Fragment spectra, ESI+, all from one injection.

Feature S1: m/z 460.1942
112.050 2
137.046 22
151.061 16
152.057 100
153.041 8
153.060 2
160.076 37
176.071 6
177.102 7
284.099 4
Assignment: [M+H]+ of C20H25N7O6; best candidate, uncertain: 5-methyltetrahydrofolic acid, CN1c2c(nc(N)[nH]c2=O)NCC1CNc1ccc(C(=O)NC(CCC(=O)O)C(=O)O)cc1. This scan alone may not settle the call. Retention 0.4 min.
Candidates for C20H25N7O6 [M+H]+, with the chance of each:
  5-methyltetrahydrofolic acid, CN1c2c(nc(N)[nH]c2=O)NCC1CNc1ccc(C(=O)NC(CCC(=O)O)C(=O)O)cc1, p=53%
  Nc1nc2c(c(=O)[nH]1)NC(CCNc1ccc(C(=O)NC(CCC(=O)O)C(=O)O)cc1)CN2, p=4%
  NC1NC(=O)C2=C(NCC3CN(c4ccc(C(=O)NC(CCC(=O)O)C(=O)O)cc4)CN23)N1, p=4%
  not listed, p=39%
Peak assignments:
  177.102 C10H13N2O+
  176.071 C10H10NO2+
  160.076 C10H10NO+
  153.041 C5H5N4O2+
  152.057 C5H6N5O+
  151.061 C6H7N4O+
  137.046 C5H5N4O+

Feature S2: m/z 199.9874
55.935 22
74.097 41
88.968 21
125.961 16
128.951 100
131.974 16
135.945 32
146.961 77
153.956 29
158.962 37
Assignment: Likely inorganic or metal-containing ion. Retention 0.6 min.

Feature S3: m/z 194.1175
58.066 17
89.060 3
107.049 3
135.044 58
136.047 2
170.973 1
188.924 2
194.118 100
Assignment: [M]+ of C11H16NO2; best candidate, uncertain: (4-carboxyphenyl)methyl-trimethylazanium, C[N+](C)(C)Cc1ccc(C(=O)O)cc1. Retention 0.6 min.
Candidates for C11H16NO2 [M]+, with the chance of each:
  (4-carboxyphenyl)methyl-trimethylazanium, C[N+](C)(C)Cc1ccc(C(=O)O)cc1, p=58%
  (3-carboxyphenyl)methyl-trimethylazanium, C[N+](C)(C)Cc1cccc(C(=O)O)c1, p=6%
  not listed, p=36%
Peak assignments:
  194.118 C11H16NO2+ precursor
  135.044 C8H7O2+
  107.049 C7H7O+
  58.066 C3H8N+

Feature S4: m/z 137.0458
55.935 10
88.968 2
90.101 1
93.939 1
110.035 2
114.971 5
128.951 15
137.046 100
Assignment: Best ion formula, uncertain: C5H5N4O+. This scan alone may not settle the call. Retention 0.7 min.

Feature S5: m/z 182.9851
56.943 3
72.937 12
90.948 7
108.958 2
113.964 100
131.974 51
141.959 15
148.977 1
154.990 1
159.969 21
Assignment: Likely inorganic or metal-containing ion. Retention 0.6 min.

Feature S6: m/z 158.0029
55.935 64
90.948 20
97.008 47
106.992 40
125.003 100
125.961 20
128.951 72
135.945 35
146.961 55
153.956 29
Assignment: Likely inorganic or metal-containing ion. This scan alone may not settle the call. Retention 0.7 min.

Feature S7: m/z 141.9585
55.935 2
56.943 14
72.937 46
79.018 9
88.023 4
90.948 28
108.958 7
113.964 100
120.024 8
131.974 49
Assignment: Likely inorganic or metal-containing ion. Retention 0.5 min.

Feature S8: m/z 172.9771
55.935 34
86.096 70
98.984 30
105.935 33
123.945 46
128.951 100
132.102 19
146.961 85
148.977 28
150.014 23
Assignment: Likely inorganic or metal-containing ion. Retention 0.4 min.

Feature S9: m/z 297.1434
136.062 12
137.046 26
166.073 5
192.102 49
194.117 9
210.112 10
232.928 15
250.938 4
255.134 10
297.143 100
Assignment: C14H21N2O5+; most likely C14H20N2O5 as [M+H]+. No structure assigned. Likely class: Carboxylic acids and derivatives. This scan alone may not settle the call. Retention 0.5 min.
Candidates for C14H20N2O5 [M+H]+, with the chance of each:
  CC(=O)NC(CCCCn1cc(O)c(=O)cc1C)C(=O)O (in silico), p=6%
  CC(=O)NC(CCCCn1ccc(=O)c(O)c1C)C(=O)O (in silico), p=4%
  CC(=O)NC(CCCCNCC(=O)c1ccco1)C(=O)O (in silico), p=3%
  not listed, p=87%
Peak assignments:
  297.143 C14H21N2O5+ precursor
  255.134 C12H19N2O4+
  210.112 C11H16NO3+
  194.117 C11H16NO2+
  192.102 C11H14NO2+

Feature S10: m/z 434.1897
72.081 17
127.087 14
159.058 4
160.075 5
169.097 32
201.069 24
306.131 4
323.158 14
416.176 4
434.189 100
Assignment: Best ion formula, uncertain: C17H32N5O4S2+. Retention 0.4 min.
Peak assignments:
  434.189 C17H32N5O4S2+ precursor
  323.158 C12H27N4O2S2+
  306.131 C12H24N3O2S2+
  169.097 C8H13N2O2+
  160.075 C10H10NO+
  159.058 C6H11N2OS+
  127.087 C6H11N2O+
  72.081 C4H10N+

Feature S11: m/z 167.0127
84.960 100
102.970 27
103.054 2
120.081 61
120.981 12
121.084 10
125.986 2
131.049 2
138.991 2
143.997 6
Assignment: Probably not a sample metabolite as such: calcium adduct ion, CaC5H7N2O2+. Retention 0.6 min.

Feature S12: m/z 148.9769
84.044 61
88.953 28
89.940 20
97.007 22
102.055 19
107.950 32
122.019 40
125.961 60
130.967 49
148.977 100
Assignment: Probably not a sample metabolite as such: iron adduct ion, FeC2H7NO3+. Retention 0.7 min.

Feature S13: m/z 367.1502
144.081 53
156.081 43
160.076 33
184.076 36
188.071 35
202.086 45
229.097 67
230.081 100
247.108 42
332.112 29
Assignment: Mass differences fit H2O + NH3 to 332.112. Ranked ion formulas (unconfirmed): C17H23N2O7+ 0.89. Assuming C17H23N2O7+: fragments: 332.112 C17H18NO6+, 247.108 C13H15N2O3+, 230.081 C13H12NO3+, 229.097 C13H13N2O2+, 202.086 C12H12NO2+, 188.071 C11H10NO2+, 184.076 C12H10NO+, 160.076 C10H10NO+, 156.081 C11H10N+, 144.081 C10H10N+. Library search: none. Retention 0.4 min.

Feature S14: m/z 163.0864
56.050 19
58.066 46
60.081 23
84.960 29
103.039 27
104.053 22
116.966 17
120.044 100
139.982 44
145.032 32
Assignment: Best ion formula, uncertain: C9H11N2O+. Retention 0.5 min.

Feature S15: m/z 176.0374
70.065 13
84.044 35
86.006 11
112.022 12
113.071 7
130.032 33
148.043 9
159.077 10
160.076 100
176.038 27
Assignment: Composition C6H10NO3S+; not identified further. Likely class: Carboxylic acids and derivatives. Retention 0.4 min.
Peak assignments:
  176.038 C6H10NO3S+ precursor
  148.043 C5H10NO2S+
  130.032 C5H8NOS+
  112.022 C5H6NS+
  86.006 C3H4NS+
  84.044 C4H6NO+
  70.065 C4H8N+

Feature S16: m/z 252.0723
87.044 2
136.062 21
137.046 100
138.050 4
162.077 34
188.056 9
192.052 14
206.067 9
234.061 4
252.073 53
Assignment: [M+H]+ of C9H9N5O4; best candidate, uncertain: 2-(9H-purin-6-ylamino)butanedioic acid, O=C(O)CC(Nc1ncnc2[nH]cnc12)C(=O)O. Likely class: Carboxylic acids and derivatives. Retention 0.6 min.
Candidates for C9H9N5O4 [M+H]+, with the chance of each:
  2-(9H-purin-6-ylamino)butanedioic acid, O=C(O)CC(Nc1ncnc2[nH]cnc12)C(=O)O, p=61%
  not listed, p=39%
Peak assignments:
  252.073 C9H10N5O4+ precursor
  206.067 C8H8N5O2+
  192.052 C7H6N5O2+
  188.056 C8H6N5O+
  162.077 C7H8N5+
  137.046 C5H5N4O+
  136.062 C5H6N5+

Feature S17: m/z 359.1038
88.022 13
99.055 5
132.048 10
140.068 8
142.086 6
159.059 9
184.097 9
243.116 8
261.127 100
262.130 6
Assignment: Likely Phosphopantetheine, CC(C)(COP(=O)(O)O)C(O)C(=O)NCCC(=O)NCCS (C11H23N2O7PS, [M+H]+). Likely class: Organic phosphoric acids and derivatives. Retention 0.5 min.
Candidates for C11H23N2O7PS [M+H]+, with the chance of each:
  Phosphopantetheine, CC(C)(COP(=O)(O)O)C(O)C(=O)NCCC(=O)NCCS, p=79%
  not listed, p=21%
Peak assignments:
  261.127 C11H21N2O3S+ from *CC(C)(C)C(O)C(=O)NCCC(=O)NCCS
  184.097 C9H14NO3+
  159.059 C6H11N2OS+
  142.086 C7H12NO2+
  132.048 C5H10NOS+ from *CCC(=O)NCCS
  99.055 C4H7N2O+
  88.022 C3H6NS+

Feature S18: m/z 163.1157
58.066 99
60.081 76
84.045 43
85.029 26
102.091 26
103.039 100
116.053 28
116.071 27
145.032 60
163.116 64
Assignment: Composition C7H16NO3+; not identified further. Likely class: Organonitrogen compounds. What was isolated is the M+1 isotope of that ion. Retention 0.4 min.

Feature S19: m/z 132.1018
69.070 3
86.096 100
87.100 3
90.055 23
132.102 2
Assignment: Tentatively Leucine, CC(C)CC(N)C(=O)O or a related isomer (C6H13NO2, [M+H]+). Likely class: Carboxylic acids and derivatives. Retention 0.4 min.
Candidates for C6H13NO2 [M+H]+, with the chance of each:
  Leucine, CC(C)CC(N)C(=O)O, p=55%
  Isoleucine, CCC(C)C(N)C(=O)O, p=6%
  not listed, p=39%
Peak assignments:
  132.102 C6H14NO2+ precursor
  90.055 C3H8NO2+
  86.096 C5H12N+

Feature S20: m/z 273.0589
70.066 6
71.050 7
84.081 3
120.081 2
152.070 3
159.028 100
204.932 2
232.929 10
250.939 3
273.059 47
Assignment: C10H10N4NaO4+; most likely C10H10N4O4 as [M+Na]+. No structure assigned. Another ion of the same compound would help confirm this. Retention 0.5 min.
Peak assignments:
  273.059 C10H10N4NaO4+ precursor
  159.028 C5H4N4NaO+
  71.050 C4H7O+
  70.066 C4H8N+

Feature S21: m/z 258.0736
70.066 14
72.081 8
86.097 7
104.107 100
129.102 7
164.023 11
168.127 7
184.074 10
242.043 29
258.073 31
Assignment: Likely pantothenic acid, CC(C)(CO)C(O)C(=O)NCCC(=O)O (C9H17NO5, [M+K]+). Another ion of the same compound would help confirm this. Retention 0.5 min.
Peak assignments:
  258.073 C9H17KNO5+ precursor
  242.043 C8H13KNO5+
  184.074 C7H15KNO2+
  104.107 C5H14NO+
  86.097 C5H12N+
  72.081 C4H10N+
  70.066 C4H8N+

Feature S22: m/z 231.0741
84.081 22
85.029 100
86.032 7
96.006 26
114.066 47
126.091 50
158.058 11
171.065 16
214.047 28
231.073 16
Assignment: Likely Kynurenine, Nc1ccccc1C(=O)CC(N)C(=O)O (C10H12N2O3, [M+Na]+). Likely class: Organooxygen compounds. Retention 0.5 min.
Candidates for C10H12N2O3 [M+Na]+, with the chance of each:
  Kynurenine, Nc1ccccc1C(=O)CC(N)C(=O)O, p=86%
  not listed, p=14%
Peak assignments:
  231.073 C10H12N2NaO3+ precursor
  214.047 C10H9NNaO3+
  171.065 C9H10NNaO+•
  158.058 C8H9NNaO+
  126.091 C7H12NO+
  96.006 C2H3NNaO2+
  85.029 C4H5O2+
  84.081 C5H10N+

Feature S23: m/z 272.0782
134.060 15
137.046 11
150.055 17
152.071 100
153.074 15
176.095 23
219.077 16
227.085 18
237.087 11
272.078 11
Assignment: Small ions: 152.071 C8H10NO2+, 137.046 C5H5N4O+. No formula scored well. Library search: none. Retention 0.4 min.

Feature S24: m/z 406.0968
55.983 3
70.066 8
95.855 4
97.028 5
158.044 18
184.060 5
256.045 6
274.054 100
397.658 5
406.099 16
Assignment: Likely S-N6-succinyladenosine, O=C(O)CC(Nc1ncnc2c1ncn2C1OC(CO)C(O)C1O)C(=O)O (C14H17N5O8, [M+Na]+). Likely class: Purine nucleosides. Retention 0.5 min.
Candidates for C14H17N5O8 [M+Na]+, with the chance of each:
  S-N6-succinyladenosine, O=C(O)CC(Nc1ncnc2c1ncn2C1OC(CO)C(O)C1O)C(=O)O, p=87%
  not listed, p=13%
Peak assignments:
  406.099 C14H17N5NaO8+ precursor
  274.054 C9H9N5NaO4+
  158.044 C5H5N5Na+
  97.028 C5H5O2+
  70.066 C4H8N+

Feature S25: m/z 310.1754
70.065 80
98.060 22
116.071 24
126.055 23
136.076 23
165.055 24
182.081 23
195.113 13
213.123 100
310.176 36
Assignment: [M+H]+ of C15H23N3O4; probably Pro-Pro-Pro, O=C(O)C1CCCN1C(=O)C1CCCN1C(=O)C1CCCN1 or a near isomer. Likely class: Polypeptides. Retention 0.5 min.
Candidates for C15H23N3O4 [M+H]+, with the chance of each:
  Pro-Pro-Pro, O=C(O)C1CCCN1C(=O)C1CCCN1C(=O)C1CCCN1, p=76%
  not listed, p=24%
Peak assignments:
  310.176 C15H24N3O4+ precursor
  213.123 C10H17N2O3+
  195.113 C10H15N2O2+
  182.081 C9H12NO3+
  165.055 C9H9O3+
  136.076 C8H10NO+
  126.055 C6H8NO2+
  116.071 C5H10NO2+
  98.060 C5H8NO+
  70.065 C4H8N+

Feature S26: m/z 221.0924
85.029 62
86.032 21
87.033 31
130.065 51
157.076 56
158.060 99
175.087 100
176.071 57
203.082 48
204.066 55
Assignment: [M+H]+ of C11H12N2O3; best candidate, uncertain: Oxindolylalanine, NC(CC1C(=O)Nc2ccccc21)C(=O)O. Retention 0.4 min.
Candidates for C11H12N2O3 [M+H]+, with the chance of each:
  Oxindolylalanine, NC(CC1C(=O)Nc2ccccc21)C(=O)O, p=56%
  not listed, p=44%
Peak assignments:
  204.066 C11H10NO3+
  203.082 C11H11N2O2+
  176.071 C10H10NO2+
  175.087 C10H11N2O+
  158.060 C10H8NO+
  157.076 C10H9N2+
  130.065 C9H8N+
  85.029 C4H5O2+

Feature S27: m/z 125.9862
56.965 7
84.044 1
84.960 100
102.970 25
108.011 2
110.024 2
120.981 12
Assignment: Probably not a sample metabolite as such: calcium adduct ion, CaC3H4NO2+. Retention 0.5 min.

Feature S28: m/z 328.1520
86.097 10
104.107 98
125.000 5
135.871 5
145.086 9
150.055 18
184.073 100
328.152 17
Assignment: A weak lead: LPC 4:0, C12H26NO7P, [M+H]+. Retention 0.6 min.
Peak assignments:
  328.152 C12H27NO7P+ precursor
  184.073 C5H15NO4P+
  150.055 C8H8NO2+
  145.086 C7H13O3+
  125.000 C2H6O4P+
  104.107 C5H14NO+
  86.097 C5H12N+

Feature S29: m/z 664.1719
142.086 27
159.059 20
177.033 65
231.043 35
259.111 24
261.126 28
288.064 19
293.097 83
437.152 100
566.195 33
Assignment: Mass differences fit H3PO4 to 566.195. Small ions: 142.086 C7H12NO2+. No formula scored well. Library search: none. Retention 0.5 min.

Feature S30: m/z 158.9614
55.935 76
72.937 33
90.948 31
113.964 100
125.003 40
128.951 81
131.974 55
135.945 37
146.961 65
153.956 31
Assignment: Likely inorganic or metal-containing ion. Retention 0.6 min.

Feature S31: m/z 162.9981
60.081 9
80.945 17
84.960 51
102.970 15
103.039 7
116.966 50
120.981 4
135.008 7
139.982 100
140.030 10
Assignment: Likely inorganic or metal-containing ion. This scan alone may not settle the call. Retention 0.6 min.

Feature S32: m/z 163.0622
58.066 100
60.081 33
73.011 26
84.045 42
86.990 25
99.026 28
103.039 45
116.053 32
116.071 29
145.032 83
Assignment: Best ion formula, uncertain: C6H12NO2S+. What was isolated is the M+1 isotope of that ion. Retention 0.4 min.

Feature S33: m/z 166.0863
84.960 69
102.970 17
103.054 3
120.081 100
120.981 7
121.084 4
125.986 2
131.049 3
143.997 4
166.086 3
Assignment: [M+H]+ of C9H11NO2; best candidate, uncertain: Phenylalanine, NC(Cc1ccccc1)C(=O)O. Retention 0.7 min.
Candidates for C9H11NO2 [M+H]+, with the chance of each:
  Phenylalanine, NC(Cc1ccccc1)C(=O)O, p=62%
  not listed, p=38%
Peak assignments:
  166.086 C9H12NO2+ precursor
  120.081 C8H10N+

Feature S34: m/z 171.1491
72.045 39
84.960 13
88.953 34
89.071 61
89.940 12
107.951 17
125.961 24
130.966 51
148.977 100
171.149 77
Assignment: Best ion formula, uncertain: C9H19N2O+. Much of the strong signal is not assigned to this ion. Retention 0.6 min.
